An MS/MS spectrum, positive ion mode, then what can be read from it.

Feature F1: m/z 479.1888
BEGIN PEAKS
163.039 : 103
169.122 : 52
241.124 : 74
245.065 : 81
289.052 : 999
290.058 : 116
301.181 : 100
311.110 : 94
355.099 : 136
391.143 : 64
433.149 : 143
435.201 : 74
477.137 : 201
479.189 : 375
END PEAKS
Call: Best ion formula, uncertain: C22H32NaO10+. RT 4.7 min.
Assigned peaks: 163.039: C9H7O3+; 169.122: C10H17O2+; 245.065: C10H13O7+; 289.052: C9H14NaO9+ loss of C13H18O; 301.181: C19H25O3+ loss of C3H7NaO7; 311.110: C13H20NaO7+ loss of C9H12O3; 355.099: C14H20NaO9+ loss of C8H12O; 479.189: precursor

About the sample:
Source given for the study: food metagenome
MS platform: maXis
Material: food and beverage
Method: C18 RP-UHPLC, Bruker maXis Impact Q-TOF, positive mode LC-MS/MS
Extract: ethanol
Project: Global Foodomics dataset 3500
Repository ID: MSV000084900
